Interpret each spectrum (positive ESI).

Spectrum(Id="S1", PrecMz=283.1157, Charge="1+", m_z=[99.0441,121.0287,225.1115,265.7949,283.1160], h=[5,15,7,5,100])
Best ion formula, uncertain: C12H20NaO6+. Estimated probability 0.76. Elutes at 0.7 min.
Candidates for C12H20O6 [M+Na]+, with the chance of each: 0.14 2-[3-(ethenoxymethoxy)propoxymethoxy]ethyl prop-2-enoate, C=COCOCCCOCOCCOC(=O)C=C | 0.86 something else

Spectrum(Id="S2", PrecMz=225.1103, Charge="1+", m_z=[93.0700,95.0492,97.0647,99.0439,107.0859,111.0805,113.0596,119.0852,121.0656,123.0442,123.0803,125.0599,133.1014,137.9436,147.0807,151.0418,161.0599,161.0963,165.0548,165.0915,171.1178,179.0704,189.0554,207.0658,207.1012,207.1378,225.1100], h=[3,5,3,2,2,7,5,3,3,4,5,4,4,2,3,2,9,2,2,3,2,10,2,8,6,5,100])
Best ion formula, uncertain: C10H18NaO4+. This spectrum alone may not be enough to confirm it. Estimated probability 0.59. Elutes at 0.8 min.

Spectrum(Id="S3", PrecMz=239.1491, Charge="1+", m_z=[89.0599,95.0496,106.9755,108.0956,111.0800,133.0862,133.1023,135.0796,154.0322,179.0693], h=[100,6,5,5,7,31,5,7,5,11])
Tentatively pentaethylene glycol, OCCOCCOCCOCCOCCO (C10H22O6, [M+H]+). Estimated probability 0.57. Elutes at 0.8 min.
Candidates for C10H22O6 [M+H]+, with the chance of each: 0.57 pentaethylene glycol, OCCOCCOCCOCCOCCO | 0.43 something else

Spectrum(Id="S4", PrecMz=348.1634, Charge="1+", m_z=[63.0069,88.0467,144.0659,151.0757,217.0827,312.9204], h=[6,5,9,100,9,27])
By mass alone: 151.0757 C9H11O2+, 144.0659 C6H10NO3+. Formula candidates: C19H26NO3S+ (score 0.40, explains 50%). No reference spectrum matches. Elutes at 0.9 min.

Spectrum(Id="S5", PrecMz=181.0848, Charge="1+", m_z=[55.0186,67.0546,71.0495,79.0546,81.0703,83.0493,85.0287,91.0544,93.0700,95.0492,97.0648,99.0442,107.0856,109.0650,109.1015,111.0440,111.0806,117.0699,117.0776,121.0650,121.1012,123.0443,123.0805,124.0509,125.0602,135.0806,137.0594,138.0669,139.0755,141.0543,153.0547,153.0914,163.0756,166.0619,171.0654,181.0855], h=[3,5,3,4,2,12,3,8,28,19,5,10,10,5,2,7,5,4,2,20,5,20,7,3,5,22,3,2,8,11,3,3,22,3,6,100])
Losses from the precursor: C2H4 to 153.0547, C2H2O to 139.0755, CH2O2 + H2O to 117.0699. By mass alone: 135.0806 C9H11O+, 121.0650 C8H9O+, 93.0700 C7H9+. Formula: undetermined. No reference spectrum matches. Elutes at 0.9 min.

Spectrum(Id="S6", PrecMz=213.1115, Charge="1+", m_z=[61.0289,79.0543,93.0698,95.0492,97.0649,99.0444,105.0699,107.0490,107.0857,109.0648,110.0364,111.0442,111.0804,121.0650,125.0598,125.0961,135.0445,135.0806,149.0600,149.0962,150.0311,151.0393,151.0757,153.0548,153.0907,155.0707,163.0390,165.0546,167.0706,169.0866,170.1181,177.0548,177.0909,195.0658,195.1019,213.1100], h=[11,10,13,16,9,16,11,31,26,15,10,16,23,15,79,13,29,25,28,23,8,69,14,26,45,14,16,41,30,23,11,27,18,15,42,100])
Losses from the precursor: H2O to 195.1019, C2H6O to 167.0706, C2H4O2 to 153.0907, CH2O2 + H2O to 149.0962. By mass alone: 167.0706 C9H11O3+, 125.0598 C7H9O2+, 107.0490 C7H7O+. Formula: undetermined. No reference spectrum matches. Elutes at 1.0 min.

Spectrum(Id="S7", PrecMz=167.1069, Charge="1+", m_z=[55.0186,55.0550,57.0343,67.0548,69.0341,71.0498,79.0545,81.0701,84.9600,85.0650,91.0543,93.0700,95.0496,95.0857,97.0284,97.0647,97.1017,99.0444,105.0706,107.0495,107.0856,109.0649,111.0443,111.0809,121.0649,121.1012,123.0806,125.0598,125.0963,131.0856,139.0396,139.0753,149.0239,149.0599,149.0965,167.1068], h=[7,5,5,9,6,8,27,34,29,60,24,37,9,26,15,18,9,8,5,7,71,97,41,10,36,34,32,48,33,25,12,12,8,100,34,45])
Losses from the precursor: C3H6 to 125.0598, C2H6O to 121.0649, C4H8 to 111.0443, C2H4O2 to 107.0856. C10H15O2+; most likely C10H14O2 as [M+H]+. No structure assigned. Estimated probability 0.85. Elutes at 1.0 min.

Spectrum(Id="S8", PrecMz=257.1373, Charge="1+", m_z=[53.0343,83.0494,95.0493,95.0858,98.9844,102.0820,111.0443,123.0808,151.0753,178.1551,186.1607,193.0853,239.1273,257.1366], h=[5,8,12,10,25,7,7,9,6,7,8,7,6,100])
Losses from the precursor: H2O to 239.1273. By mass alone: 95.0858 C7H11+, 95.0493 C6H7O+, 83.0494 C5H7O+. Formula: undetermined. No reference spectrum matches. Elutes at 1.1 min.

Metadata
Sample origin: Homo sapiens
MS platform: Q Exactive
Material: skin swab
Title: Pharm vs Control Skin study
Keywords: Skin, Metabolomics, Drugs
Accession: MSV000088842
